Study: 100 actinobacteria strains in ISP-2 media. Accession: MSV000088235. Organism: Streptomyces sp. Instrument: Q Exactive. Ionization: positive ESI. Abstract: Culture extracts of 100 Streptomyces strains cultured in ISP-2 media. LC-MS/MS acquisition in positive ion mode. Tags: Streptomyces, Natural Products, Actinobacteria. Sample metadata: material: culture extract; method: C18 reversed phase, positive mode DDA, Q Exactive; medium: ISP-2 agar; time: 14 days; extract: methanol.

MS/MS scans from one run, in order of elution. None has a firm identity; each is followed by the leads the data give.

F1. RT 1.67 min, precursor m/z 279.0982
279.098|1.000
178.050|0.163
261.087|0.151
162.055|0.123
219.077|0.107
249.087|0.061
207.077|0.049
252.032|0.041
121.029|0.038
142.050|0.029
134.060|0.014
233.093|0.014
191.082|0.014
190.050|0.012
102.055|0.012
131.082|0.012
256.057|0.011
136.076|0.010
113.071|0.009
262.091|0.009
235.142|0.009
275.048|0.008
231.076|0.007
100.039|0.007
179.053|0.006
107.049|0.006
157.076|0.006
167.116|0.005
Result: Ion C13H15N2O5+, likely [M+H]+ of C13H14N2O5; structure open. Confidence 0.75.
Peak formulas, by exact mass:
100.039 C4H6NO2+
102.055 C4H8NO2+
113.071 C5H9N2O+
121.029 C7H5O2+
131.082 C5H11N2O2+
134.060 C8H8NO+
136.076 C8H10NO+
142.050 C6H8NO3+
162.055 C9H8NO2+
178.050 C9H8NO3+
190.050 C10H8NO3+
191.082 C10H11N2O2+
207.077 C10H11N2O3+
219.077 C11H11N2O3+
231.076 C12H11N2O3+
233.093 C12H13N2O3+
249.087 C12H13N2O4+
261.087 C13H13N2O4+
279.098 precursor

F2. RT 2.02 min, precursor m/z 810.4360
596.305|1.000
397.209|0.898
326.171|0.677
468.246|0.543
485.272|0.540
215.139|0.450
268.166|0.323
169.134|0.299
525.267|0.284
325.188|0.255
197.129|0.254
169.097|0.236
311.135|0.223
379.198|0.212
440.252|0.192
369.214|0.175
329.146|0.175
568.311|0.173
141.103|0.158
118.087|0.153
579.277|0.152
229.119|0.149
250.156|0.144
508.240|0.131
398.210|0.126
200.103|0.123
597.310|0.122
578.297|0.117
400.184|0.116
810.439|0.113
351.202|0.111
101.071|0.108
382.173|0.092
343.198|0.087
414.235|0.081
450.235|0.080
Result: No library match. No formula scored well. By mass alone: 169.134 C9H17N2O+, 141.103 C7H13N2O+, 118.087 C5H12NO2+, 101.071 C4H9N2O+.

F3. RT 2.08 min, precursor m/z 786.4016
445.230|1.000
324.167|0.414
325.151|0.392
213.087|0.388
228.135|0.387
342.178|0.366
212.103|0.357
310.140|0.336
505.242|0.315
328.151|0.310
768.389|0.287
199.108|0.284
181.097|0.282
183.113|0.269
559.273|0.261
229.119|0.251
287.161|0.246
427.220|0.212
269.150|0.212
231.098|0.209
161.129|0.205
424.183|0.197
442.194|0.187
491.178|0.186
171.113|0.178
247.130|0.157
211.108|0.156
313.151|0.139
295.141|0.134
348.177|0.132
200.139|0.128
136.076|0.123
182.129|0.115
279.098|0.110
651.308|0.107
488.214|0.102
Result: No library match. No formula scored well. Precursor loses H2O to 768.389. By mass alone: 161.129 C7H17N2O2+, 136.076 C8H10NO+.

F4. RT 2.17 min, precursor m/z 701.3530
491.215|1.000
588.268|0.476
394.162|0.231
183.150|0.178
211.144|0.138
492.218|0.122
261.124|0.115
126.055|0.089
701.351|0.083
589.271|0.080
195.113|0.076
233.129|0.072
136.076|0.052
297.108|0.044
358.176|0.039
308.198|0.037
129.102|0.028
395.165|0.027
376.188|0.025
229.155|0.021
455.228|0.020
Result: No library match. Candidate ion formulas, none certain: C42H48F3N2O4+ 0.84. If right, neutral C42H47F3N2O4, [M+H]+. If C42H48F3N2O4+: assigned ions: 588.268 C39H36F2NO2+, 183.150 C10H19N2O+.

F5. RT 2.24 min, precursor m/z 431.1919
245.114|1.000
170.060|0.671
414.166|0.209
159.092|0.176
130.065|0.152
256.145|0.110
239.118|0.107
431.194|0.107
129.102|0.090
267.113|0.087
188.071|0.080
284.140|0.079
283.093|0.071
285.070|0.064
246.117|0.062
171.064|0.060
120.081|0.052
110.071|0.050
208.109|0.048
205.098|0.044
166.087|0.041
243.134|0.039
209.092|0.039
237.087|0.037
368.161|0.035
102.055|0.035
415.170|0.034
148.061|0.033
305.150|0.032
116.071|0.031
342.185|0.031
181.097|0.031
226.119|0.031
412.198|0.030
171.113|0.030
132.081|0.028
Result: [M+H]+ of C21H26N4O6; a weak lead is NC(Cc1c[nH]c2ccccc12)C(=O)N1CCCC1C(=O)NC(CCC(=O)O)C(=O)O or something close to it. Confidence 0.51.
Peak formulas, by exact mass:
110.071 C5H8N3+
120.081 C8H10N+
129.102 C6H13N2O+
130.065 C9H8N+
159.092 C10H11N2+
166.087 C9H12NO2+
170.060 C11H8NO+
188.071 C11H10NO2+
205.098 C11H13N2O2+
208.109 C10H14N3O2+
239.118 C15H15N2O+
245.114 C10H17N2O5+
256.145 C15H18N3O+
267.113 C16H15N2O2+
283.093 C12H15N2O6+
284.140 C16H18N3O2+
414.166 C21H24N3O6+
431.194 precursor
Possible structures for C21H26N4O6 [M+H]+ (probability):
NC(Cc1c[nH]c2ccccc12)C(=O)N1CCCC1C(=O)NC(CCC(=O)O)C(=O)O (51%)
not listed (49%)

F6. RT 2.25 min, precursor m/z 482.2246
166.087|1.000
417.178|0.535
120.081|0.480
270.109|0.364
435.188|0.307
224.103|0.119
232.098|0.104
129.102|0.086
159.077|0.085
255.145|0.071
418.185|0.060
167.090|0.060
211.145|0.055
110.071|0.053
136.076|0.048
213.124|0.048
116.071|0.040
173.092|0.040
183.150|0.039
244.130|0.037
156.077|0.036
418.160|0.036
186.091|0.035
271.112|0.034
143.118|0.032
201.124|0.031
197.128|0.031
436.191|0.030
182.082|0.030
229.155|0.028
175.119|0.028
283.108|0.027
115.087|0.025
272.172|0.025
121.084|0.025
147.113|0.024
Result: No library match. No formula scored well. By mass alone: 129.102 C6H13N2O+, 120.081 C8H10N+.

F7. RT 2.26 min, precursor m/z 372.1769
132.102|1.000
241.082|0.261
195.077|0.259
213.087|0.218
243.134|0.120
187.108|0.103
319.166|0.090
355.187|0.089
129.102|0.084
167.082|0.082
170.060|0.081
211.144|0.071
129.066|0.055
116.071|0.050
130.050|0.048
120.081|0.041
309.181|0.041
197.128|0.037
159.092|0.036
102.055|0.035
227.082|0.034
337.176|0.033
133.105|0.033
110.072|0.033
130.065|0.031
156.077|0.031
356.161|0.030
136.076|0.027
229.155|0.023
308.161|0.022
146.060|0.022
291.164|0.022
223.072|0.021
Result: Ion C16H26N3O7+, likely [M+H]+ of C16H25N3O7; structure open. Confidence 0.70.
Peak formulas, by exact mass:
116.071 C5H10NO2+
120.081 C8H10N+
129.066 C5H9N2O2+
129.102 C6H13N2O+
130.050 C5H8NO3+
132.102 C6H14NO2+
167.082 C8H11N2O2+
170.060 C11H8NO+
187.108 C8H15N2O3+
195.077 C9H11N2O3+
211.144 C11H19N2O2+
213.087 C9H13N2O4+
241.082 C10H13N2O5+
243.134 C11H19N2O4+
Possible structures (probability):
Glu-Glu-Ile, CCC(C)C(NC(=O)C(CCC(=O)O)NC(=O)C(N)CCC(=O)O)C(=O)O as [M+H-H2O]+ (5%)
Glu-Glu-Leu, CC(C)CC(NC(=O)C(CCC(=O)O)NC(=O)C(N)CCC(=O)O)C(=O)O as [M+H-H2O]+ (4%)
CCC(C)C(NC(=O)C(CCC(=O)O)NC(=O)C1CCC(=O)N1)C(=O)O as [M+H]+ (in silico) (4%)
not listed (87%)

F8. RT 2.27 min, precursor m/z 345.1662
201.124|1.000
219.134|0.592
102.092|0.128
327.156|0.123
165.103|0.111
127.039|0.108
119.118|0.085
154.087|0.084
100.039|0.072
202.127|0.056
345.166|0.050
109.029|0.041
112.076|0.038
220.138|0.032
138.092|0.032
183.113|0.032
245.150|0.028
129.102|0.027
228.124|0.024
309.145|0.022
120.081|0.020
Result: Best ion formula, uncertain: C15H25N2O7+. Confidence 0.52.
Peak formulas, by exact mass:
100.039 C4H6NO2+
102.092 C5H12NO+
109.029 C6H5O2+
119.118 C5H15N2O+
127.039 C6H7O3+
154.087 C8H12NO2+
165.103 C9H13N2O+
201.124 C9H17N2O3+
219.134 C9H19N2O4+
327.156 C15H23N2O6+
345.166 precursor

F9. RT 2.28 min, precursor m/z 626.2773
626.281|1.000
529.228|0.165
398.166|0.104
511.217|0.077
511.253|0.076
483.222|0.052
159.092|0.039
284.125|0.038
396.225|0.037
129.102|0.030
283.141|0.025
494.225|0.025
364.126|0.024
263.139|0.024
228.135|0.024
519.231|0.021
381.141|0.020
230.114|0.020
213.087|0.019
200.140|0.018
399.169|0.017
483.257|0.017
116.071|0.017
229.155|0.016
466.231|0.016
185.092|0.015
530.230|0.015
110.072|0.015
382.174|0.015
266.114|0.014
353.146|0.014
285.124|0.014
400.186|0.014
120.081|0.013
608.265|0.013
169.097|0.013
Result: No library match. No formula scored well. By mass alone: 159.092 C10H11N2+, 129.102 C6H13N2O+, 120.081 C8H10N+, 116.071 C5H10NO2+.

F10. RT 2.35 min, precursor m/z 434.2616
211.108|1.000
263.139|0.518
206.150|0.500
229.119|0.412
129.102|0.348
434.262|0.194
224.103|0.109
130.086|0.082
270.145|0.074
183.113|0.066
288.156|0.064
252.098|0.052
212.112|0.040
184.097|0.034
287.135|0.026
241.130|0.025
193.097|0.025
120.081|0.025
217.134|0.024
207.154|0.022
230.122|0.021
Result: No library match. No formula scored well. By mass alone: 130.086 C6H12NO2+, 129.102 C6H13N2O+.

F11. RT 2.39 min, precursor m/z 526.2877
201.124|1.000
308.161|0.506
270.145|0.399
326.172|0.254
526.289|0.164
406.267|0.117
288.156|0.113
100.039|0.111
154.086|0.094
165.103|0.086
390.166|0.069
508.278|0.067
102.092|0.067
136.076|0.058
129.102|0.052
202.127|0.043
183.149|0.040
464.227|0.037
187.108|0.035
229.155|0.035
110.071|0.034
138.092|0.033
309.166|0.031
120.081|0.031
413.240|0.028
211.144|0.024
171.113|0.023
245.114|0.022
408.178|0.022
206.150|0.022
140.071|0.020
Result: Best ion formula, uncertain: C24H40N5O8+. Confidence 0.56.
Peak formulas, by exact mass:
100.039 C4H6NO2+
102.092 C5H12NO+
129.102 C6H13N2O+
136.076 C8H10NO+
154.086 C8H12NO2+
165.103 C9H13N2O+
183.149 C10H19N2O+
201.124 C9H17N2O3+
270.145 C12H20N3O4+
288.156 C12H22N3O5+
308.161 C15H22N3O4+
326.172 C15H24N3O5+
406.267 C17H36N5O6+
508.278 C24H38N5O7+
526.289 precursor

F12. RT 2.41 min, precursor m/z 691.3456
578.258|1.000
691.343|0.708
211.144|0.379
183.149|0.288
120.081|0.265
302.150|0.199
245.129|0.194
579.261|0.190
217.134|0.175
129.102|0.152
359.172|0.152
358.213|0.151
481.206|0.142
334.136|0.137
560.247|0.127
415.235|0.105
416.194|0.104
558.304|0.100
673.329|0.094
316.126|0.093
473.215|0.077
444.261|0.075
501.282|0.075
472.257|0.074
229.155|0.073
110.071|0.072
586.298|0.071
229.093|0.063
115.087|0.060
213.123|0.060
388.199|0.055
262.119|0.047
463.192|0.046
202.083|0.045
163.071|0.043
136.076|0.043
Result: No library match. No formula scored well. By mass alone: 129.102 C6H13N2O+, 120.081 C8H10N+, 115.087 C5H11N2O+.

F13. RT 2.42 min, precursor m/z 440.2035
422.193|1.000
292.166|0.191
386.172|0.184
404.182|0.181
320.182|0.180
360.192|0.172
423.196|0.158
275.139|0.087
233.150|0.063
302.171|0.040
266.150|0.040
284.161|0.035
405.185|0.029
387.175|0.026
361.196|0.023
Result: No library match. Candidate ion formulas, none certain: C20H30N3O8+ 0.60. If right, neutral C20H29N3O8, [M+H]+. If C20H30N3O8+: assigned ions: 422.193 C20H28N3O7+, 404.182 C20H26N3O6+, 386.172 C20H24N3O5+, 360.192 C19H26N3O4+, 320.182 C13H26N3O6+, 302.171 C13H24N3O5+, 292.166 C15H22N3O3+, 275.139 C15H19N2O3+, 233.150 C10H21N2O4+. Precursor loses H2O to 422.193, 2 H2O to 404.182, 3 H2O to 386.172.

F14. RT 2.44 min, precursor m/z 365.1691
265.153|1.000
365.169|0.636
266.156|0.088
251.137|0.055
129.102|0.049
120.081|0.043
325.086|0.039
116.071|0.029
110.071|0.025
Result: Best ion formula, uncertain: C16H26N2NaO6+. Confidence 0.55.
Peak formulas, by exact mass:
120.081 C8H10N+
129.102 C6H13N2O+
251.137 C11H20N2NaO3+
265.153 C12H22N2NaO3+
365.169 precursor

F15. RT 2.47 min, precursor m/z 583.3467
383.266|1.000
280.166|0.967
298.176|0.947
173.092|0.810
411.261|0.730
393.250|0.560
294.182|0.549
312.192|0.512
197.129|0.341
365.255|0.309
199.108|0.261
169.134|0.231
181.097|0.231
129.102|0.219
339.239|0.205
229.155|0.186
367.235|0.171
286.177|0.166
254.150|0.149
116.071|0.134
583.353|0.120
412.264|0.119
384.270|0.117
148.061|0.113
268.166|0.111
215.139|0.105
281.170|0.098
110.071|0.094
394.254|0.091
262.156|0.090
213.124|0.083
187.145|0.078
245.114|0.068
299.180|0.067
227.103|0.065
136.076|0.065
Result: Best ion formula, uncertain: C27H47N6O8+. Confidence 0.57.
Peak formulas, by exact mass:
110.071 C5H8N3+
116.071 C5H10NO2+
129.102 C6H13N2O+
136.076 C8H10NO+
148.061 C5H10NO4+
169.134 C9H17N2O+
173.092 C7H13N2O3+
181.097 C9H13N2O2+
187.145 C9H19N2O2+
197.129 C10H17N2O2+
199.108 C9H15N2O3+
213.124 C10H17N2O3+
215.139 C10H19N2O3+
229.155 C11H21N2O3+
254.150 C12H20N3O3+
262.156 C14H20N3O2+
268.166 C13H22N3O3+
280.166 C14H22N3O3+
286.177 C13H24N3O4+
294.182 C15H24N3O3+
298.176 C14H24N3O4+
312.192 C15H26N3O4+
365.255 C19H33N4O3+
367.235 C18H31N4O4+
411.261 C20H35N4O5+

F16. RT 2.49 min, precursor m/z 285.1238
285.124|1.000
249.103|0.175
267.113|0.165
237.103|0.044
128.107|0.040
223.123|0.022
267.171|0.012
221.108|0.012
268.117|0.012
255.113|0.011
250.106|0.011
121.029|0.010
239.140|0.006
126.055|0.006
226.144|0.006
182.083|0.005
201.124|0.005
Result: Ion C16H17N2O3+, likely [M+H]+ of C16H16N2O3; structure open. Confidence 0.85.
Peak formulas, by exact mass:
121.029 C7H5O2+
221.108 C15H13N2+
223.123 C15H15N2+
237.103 C15H13N2O+
249.103 C16H13N2O+
255.113 C15H15N2O2+
267.113 C16H15N2O2+
285.124 precursor
